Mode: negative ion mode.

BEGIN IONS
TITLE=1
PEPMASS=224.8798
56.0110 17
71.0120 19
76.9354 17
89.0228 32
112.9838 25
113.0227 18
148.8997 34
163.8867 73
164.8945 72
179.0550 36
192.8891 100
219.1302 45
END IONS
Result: Likely inorganic or metal-containing ion. Confidence 0.80. The spectrum may be mixed. Retention 1480 s. Collision energy 21.5.

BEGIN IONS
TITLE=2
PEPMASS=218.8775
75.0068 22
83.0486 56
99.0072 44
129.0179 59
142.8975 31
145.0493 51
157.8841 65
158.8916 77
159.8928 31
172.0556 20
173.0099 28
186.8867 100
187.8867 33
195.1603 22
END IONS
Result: Likely inorganic or metal-containing ion. Confidence 0.80. The spectrum may be mixed. Retention 1481 s. Collision energy 21.5.

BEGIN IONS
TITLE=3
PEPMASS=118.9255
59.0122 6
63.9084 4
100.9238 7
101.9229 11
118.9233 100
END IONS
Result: Likely inorganic or metal-containing ion. Confidence 0.65. The spectrum may be mixed. Retention 1481 s. Collision energy 21.5.

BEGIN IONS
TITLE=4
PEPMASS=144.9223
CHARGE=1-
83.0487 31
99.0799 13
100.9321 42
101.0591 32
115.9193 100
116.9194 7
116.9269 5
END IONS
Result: Likely inorganic or metal-containing ion. Confidence 0.80. Retention 1481 s. Collision energy 21.5.

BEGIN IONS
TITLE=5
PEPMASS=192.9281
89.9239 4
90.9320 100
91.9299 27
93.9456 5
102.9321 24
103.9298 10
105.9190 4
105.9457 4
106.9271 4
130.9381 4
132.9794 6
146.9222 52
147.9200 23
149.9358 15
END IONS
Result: Likely inorganic or metal-containing ion. Confidence 0.80. Retention 1481 s. Collision energy 21.5.

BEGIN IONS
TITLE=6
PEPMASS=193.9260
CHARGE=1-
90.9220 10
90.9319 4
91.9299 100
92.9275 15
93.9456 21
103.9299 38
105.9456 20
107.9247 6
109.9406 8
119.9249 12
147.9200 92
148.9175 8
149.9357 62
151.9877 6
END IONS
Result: Likely inorganic or metal-containing ion. Confidence 0.80. Retention 1481 s. Collision energy 21.5.

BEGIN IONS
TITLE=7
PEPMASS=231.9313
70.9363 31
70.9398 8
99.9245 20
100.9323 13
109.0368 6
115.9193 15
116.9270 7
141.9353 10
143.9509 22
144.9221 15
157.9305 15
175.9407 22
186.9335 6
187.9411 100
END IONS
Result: Likely inorganic or metal-containing ion. Confidence 0.80. Retention 1481 s. Collision energy 21.5.

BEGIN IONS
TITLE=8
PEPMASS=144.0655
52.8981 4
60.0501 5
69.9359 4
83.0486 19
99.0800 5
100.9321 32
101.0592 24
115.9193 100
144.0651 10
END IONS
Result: Likely inorganic or metal-containing ion. Confidence 0.80. Retention 1482 s. Collision energy 21.5.

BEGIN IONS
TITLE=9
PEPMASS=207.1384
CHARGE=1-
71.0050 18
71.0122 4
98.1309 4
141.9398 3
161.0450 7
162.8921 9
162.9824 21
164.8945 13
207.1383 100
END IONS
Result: Likely inorganic or metal-containing ion. Confidence 0.80. The spectrum may be mixed. Retention 1482 s. Collision energy 21.5.

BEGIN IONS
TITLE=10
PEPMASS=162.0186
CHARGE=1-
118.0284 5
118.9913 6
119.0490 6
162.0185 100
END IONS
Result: Likely inorganic or metal-containing ion. A better scan would help confirm this. Confidence 0.78. Retention 1482 s. Collision energy 21.5.

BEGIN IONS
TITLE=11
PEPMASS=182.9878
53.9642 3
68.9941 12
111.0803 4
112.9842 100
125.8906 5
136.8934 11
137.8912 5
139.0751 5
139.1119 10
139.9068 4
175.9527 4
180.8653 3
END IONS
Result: Likely inorganic or metal-containing ion. Confidence 0.80. The spectrum may be mixed. Retention 1482 s. Collision energy 21.5.

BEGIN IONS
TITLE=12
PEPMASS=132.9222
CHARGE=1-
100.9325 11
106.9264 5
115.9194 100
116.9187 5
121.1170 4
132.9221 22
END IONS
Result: Likely inorganic or metal-containing ion. A better scan would help confirm this. Confidence 0.78. Retention 1483 s. Collision energy 21.5.

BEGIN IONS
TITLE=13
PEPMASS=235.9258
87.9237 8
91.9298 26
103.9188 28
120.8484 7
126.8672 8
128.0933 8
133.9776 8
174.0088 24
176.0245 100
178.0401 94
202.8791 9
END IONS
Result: Likely inorganic or metal-containing ion. A better scan would help confirm this. Confidence 0.78. Retention 1483 s. Collision energy 21.5.

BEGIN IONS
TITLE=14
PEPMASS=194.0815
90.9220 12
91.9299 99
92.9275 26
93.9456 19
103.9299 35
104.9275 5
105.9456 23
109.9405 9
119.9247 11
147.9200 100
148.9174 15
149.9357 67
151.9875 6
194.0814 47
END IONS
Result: Likely inorganic or metal-containing ion. Confidence 0.80. The spectrum may be mixed. Retention 1483 s. Collision energy 21.5.

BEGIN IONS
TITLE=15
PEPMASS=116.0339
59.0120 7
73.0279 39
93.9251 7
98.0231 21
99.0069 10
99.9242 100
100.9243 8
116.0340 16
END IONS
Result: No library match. Formula: undetermined. Precursor loses HNCO to 73.0279. The spectrum may be mixed. Retention 1483 s. Collision energy 21.5.

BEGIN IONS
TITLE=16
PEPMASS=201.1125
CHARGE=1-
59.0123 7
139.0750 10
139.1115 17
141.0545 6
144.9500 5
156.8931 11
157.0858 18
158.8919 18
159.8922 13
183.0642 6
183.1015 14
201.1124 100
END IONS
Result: Tentative composition C10H17O4-. A better scan would help confirm this. The spectrum may be mixed. Retention 1483 s. Collision energy 21.5.

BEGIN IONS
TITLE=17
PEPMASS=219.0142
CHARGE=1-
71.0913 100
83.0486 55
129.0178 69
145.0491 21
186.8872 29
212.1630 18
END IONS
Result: Likely inorganic or metal-containing ion. A better scan would help confirm this. Confidence 0.78. Retention 1484 s. Collision energy 21.5.

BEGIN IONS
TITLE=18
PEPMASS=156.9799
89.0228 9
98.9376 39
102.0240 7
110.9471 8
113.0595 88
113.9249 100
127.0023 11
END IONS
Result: Likely inorganic or metal-containing ion. Confidence 0.80. The spectrum may be mixed. Retention 1484 s. Collision energy 21.5.

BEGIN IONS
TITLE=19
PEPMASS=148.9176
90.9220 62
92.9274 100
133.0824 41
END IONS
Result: Likely inorganic or metal-containing ion. A better scan would help confirm this. Confidence 0.78. Retention 1484 s. Collision energy 21.5.

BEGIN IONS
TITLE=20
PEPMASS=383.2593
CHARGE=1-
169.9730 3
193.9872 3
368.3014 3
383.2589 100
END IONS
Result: Tentative composition C25H35O3-. Retention 1485 s. Collision energy 21.5.

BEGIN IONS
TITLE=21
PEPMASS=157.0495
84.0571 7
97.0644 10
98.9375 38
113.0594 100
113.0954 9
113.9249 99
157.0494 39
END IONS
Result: Likely inorganic or metal-containing ion. Confidence 0.80. The spectrum may be mixed. Retention 1485 s. Collision energy 21.5.

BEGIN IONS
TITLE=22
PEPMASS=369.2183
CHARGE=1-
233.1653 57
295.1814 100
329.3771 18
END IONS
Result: Tentative composition C22H29N2O3-. Confidence 0.79. Retention 1486 s. Collision energy 21.5.
Peak formulas, by exact mass: 233.1653: C14H21N2O- (C8H8O2 lost); 295.1814: C19H23N2O- (C3H6O2 lost)

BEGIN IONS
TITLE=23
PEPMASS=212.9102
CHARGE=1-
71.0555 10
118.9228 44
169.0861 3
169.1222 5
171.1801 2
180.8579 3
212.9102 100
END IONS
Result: Likely inorganic or metal-containing ion. A better scan would help confirm this. Confidence 0.78. Retention 1486 s. Collision energy 21.5.

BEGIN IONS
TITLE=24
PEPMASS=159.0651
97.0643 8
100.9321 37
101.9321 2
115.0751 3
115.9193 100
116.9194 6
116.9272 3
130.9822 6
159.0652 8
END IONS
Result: Likely inorganic or metal-containing ion. Confidence 0.80. The spectrum may be mixed. Retention 1486 s. Collision energy 21.5.

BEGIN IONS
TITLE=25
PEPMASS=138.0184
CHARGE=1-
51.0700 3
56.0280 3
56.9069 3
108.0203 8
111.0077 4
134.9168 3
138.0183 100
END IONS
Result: Likely inorganic or metal-containing ion. A better scan would help confirm this. Confidence 0.78. Retention 1486 s. Collision energy 21.5.

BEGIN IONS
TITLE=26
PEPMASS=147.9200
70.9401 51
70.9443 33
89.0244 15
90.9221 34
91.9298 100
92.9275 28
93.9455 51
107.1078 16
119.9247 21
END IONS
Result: Likely inorganic or metal-containing ion. Confidence 0.80. Retention 1486 s. Collision energy 21.5.

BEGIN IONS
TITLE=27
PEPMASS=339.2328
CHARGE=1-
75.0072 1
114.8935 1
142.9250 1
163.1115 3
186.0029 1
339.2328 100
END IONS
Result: Tentative composition C23H31O2-. Retention 1487 s. Collision energy 21.5.

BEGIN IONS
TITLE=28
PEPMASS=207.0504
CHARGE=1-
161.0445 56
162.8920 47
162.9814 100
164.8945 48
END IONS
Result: Likely inorganic or metal-containing ion. A better scan would help confirm this. Confidence 0.78. The spectrum may be mixed. Retention 1487 s. Collision energy 21.5.

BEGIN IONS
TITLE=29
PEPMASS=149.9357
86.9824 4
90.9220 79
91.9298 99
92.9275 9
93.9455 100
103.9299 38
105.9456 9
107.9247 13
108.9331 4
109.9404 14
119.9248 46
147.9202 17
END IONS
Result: Likely inorganic or metal-containing ion. Confidence 0.80. Retention 1487 s. Collision energy 21.5.

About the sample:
Sample origin: Solanum lycopersicum
Acquired on: Thermo Q Exactive Plus Orbitrap
Preparation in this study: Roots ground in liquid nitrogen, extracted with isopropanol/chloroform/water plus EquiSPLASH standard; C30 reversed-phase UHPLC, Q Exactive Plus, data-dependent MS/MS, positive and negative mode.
Sample: method: C30 reversed phase, negative mode; treatment: hypoxia (48 h waterlogging); strain: Moneymaker; extract: isopropanol/chloroform/methanol lipid extraction; material: roots
Study: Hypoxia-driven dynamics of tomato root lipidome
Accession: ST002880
